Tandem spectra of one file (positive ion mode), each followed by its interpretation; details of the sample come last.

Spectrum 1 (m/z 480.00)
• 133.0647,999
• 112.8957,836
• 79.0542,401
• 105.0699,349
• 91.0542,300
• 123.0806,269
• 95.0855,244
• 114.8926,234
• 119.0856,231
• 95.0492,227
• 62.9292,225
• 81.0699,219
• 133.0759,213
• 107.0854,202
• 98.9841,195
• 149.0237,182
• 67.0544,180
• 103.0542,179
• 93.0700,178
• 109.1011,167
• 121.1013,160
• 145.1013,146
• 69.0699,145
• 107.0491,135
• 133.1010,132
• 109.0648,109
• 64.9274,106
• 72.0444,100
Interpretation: Likely inorganic or metal-containing ion. This scan alone may not settle the call. Estimated probability 0.78. RT = 1434 s

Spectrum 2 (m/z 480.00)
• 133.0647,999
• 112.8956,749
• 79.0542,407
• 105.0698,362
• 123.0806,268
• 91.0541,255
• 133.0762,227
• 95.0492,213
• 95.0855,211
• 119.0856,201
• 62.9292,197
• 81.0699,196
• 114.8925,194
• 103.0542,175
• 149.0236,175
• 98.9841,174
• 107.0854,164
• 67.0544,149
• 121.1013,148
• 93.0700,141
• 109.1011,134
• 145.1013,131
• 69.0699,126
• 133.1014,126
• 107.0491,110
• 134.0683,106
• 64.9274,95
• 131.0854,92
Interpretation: Likely inorganic or metal-containing ion. This scan alone may not settle the call. Estimated probability 0.78. RT = 1434 s

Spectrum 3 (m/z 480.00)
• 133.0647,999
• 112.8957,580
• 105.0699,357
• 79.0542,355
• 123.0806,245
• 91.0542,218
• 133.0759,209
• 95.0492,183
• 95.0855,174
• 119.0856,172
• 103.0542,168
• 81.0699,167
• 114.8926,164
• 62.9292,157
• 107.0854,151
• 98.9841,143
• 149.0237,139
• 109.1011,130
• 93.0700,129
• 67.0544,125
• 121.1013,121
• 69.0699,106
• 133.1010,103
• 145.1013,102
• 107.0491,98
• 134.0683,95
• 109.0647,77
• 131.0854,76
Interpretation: Likely inorganic or metal-containing ion. This scan alone may not settle the call. Estimated probability 0.78. RT = 1434 s

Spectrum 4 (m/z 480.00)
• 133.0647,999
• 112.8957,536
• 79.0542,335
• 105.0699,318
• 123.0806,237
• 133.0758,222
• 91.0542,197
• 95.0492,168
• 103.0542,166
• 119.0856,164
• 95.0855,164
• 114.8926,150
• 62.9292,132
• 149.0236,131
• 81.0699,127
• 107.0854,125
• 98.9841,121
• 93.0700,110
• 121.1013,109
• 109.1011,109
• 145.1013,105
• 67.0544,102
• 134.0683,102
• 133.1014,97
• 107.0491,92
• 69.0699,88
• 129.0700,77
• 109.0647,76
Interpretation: Likely inorganic or metal-containing ion. This scan alone may not settle the call. Estimated probability 0.78. RT = 1435 s

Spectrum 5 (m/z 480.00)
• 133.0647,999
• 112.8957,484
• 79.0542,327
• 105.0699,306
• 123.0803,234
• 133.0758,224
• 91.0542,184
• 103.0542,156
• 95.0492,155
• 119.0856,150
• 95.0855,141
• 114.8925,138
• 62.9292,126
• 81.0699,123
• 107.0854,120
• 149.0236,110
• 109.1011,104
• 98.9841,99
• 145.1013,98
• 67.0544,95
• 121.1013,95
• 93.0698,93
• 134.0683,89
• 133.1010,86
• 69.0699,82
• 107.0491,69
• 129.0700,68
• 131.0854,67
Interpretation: Likely inorganic or metal-containing ion. This scan alone may not settle the call. Estimated probability 0.78. RT = 1435 s

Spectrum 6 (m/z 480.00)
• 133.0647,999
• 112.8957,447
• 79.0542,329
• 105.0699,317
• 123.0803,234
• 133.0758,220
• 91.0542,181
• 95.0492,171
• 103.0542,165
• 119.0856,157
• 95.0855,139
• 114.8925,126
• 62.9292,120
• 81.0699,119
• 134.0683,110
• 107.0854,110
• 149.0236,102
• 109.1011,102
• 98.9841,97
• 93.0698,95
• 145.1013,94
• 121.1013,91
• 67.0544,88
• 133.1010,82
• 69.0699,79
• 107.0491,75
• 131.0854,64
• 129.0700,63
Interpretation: Likely inorganic or metal-containing ion. This scan alone may not settle the call. Estimated probability 0.78. RT = 1435 s

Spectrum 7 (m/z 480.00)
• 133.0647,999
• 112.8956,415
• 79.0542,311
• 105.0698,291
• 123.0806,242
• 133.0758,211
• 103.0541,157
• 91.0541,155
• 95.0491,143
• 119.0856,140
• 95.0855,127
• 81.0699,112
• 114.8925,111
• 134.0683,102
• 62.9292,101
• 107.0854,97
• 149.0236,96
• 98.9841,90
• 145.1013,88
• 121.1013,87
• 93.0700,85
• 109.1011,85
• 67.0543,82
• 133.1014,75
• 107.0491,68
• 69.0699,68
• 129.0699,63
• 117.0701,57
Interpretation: Likely inorganic or metal-containing ion. This scan alone may not settle the call. Estimated probability 0.78. RT = 1436 s

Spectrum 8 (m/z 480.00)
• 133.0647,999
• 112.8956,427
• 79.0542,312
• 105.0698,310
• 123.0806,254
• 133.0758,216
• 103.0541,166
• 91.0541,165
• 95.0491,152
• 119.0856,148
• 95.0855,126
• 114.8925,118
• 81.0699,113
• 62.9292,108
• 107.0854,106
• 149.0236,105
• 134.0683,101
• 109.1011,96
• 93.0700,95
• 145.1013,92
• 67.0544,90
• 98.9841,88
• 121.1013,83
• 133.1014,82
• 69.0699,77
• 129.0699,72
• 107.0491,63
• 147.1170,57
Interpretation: Likely inorganic or metal-containing ion. This scan alone may not settle the call. Estimated probability 0.78. RT = 1436 s

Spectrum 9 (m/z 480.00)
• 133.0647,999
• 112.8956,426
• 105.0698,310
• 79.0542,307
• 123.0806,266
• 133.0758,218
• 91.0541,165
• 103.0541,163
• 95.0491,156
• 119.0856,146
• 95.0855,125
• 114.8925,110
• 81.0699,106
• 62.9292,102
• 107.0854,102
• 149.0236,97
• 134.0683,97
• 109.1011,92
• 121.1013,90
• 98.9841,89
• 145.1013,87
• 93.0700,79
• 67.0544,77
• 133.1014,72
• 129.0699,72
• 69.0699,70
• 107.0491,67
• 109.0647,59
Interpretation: Likely inorganic or metal-containing ion. This scan alone may not settle the call. Estimated probability 0.78. RT = 1436 s

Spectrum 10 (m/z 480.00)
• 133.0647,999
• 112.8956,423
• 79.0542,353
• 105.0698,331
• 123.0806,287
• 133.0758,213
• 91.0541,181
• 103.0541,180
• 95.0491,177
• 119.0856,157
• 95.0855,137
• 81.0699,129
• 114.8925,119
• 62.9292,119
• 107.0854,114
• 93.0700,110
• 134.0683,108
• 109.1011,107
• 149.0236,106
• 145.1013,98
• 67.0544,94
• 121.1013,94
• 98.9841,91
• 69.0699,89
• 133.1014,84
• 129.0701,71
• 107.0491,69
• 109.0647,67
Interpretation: Likely inorganic or metal-containing ion. This scan alone may not settle the call. Estimated probability 0.78. RT = 1436 s

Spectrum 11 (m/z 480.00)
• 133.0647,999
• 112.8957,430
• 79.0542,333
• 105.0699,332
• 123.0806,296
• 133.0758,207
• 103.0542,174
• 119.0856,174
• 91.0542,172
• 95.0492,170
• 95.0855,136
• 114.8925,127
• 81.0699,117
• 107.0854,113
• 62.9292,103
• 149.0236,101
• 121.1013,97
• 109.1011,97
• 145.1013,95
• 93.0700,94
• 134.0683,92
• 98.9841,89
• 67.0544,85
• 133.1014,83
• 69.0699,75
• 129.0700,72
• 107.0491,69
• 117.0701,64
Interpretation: Likely inorganic or metal-containing ion. This scan alone may not settle the call. Estimated probability 0.78. RT = 1437 s

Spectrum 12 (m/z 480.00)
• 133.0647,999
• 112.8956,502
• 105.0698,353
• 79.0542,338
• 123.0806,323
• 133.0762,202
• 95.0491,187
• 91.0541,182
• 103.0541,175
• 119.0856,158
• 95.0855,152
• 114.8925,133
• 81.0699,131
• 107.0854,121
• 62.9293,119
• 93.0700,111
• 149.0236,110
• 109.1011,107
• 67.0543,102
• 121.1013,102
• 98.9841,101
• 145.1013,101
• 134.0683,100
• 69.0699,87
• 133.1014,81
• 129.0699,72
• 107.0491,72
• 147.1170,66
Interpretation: Likely inorganic or metal-containing ion. This scan alone may not settle the call. Estimated probability 0.78. RT = 1437 s

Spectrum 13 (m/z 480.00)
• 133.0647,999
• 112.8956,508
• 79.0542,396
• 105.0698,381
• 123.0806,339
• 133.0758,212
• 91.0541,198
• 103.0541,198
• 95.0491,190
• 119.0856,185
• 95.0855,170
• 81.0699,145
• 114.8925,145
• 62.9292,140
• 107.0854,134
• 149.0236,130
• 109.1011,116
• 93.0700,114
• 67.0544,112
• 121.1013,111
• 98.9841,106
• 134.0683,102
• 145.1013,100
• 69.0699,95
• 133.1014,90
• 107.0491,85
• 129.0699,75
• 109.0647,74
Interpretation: Likely inorganic or metal-containing ion. This scan alone may not settle the call. Estimated probability 0.78. RT = 1437 s

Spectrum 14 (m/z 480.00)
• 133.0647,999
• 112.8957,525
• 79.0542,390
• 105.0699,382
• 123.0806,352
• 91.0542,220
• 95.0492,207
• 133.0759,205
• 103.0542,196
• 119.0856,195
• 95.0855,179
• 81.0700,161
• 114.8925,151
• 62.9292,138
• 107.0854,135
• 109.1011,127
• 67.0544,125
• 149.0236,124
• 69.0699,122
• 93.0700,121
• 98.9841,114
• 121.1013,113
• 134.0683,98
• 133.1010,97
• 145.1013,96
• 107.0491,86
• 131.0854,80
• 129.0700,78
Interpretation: Likely inorganic or metal-containing ion. This scan alone may not settle the call. Estimated probability 0.78. RT = 1438 s

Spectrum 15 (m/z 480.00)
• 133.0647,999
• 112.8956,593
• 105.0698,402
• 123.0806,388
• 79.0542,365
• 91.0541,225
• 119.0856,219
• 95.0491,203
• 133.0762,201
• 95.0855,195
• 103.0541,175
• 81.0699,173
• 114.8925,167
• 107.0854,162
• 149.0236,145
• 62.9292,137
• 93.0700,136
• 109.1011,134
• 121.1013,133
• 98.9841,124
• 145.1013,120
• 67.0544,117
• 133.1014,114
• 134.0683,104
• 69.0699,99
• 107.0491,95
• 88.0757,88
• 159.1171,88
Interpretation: Likely inorganic or metal-containing ion. This scan alone may not settle the call. Estimated probability 0.78. RT = 1438 s

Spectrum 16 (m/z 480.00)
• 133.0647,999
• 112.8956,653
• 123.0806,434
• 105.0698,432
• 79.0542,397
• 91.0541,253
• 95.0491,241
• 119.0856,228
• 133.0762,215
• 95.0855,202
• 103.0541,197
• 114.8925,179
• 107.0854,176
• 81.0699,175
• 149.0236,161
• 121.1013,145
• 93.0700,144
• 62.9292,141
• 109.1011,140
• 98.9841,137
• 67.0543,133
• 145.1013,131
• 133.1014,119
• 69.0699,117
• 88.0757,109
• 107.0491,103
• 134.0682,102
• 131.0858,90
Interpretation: Likely inorganic or metal-containing ion. This scan alone may not settle the call. Estimated probability 0.78. RT = 1438 s

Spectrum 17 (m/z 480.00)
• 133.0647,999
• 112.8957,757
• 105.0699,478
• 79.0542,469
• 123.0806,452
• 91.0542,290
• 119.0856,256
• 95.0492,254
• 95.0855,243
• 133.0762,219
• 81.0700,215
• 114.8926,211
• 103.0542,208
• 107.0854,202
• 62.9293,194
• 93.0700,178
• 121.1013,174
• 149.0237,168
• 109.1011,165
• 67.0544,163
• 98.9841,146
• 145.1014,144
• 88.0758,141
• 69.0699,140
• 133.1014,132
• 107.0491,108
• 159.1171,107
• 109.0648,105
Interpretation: Likely inorganic or metal-containing ion. This scan alone may not settle the call. Estimated probability 0.78. RT = 1438 s

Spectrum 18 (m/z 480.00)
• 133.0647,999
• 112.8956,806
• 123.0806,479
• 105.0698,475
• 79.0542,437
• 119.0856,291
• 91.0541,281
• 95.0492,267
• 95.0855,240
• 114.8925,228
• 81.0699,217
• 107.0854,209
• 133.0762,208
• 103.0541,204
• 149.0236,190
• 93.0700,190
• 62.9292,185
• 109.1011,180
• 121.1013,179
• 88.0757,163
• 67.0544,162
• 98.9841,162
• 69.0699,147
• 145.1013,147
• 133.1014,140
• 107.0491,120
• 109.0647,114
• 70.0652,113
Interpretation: Likely inorganic or metal-containing ion. This scan alone may not settle the call. Estimated probability 0.78. RT = 1439 s

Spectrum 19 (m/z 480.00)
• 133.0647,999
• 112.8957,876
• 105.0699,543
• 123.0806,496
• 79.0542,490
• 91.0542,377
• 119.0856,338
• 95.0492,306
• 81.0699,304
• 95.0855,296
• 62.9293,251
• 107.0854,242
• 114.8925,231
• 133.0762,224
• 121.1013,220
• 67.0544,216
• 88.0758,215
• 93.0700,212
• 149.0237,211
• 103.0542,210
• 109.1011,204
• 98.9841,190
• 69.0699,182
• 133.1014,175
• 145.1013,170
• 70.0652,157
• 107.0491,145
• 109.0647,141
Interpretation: Likely inorganic or metal-containing ion. This scan alone may not settle the call. Estimated probability 0.78. RT = 1439 s

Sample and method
Species named by the depositors: Water
Study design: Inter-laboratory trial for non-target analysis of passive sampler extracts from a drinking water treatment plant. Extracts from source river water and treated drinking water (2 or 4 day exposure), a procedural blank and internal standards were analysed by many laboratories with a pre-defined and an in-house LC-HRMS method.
Material: drinking water passive sampler extract
Method: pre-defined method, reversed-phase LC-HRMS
Tags: Network
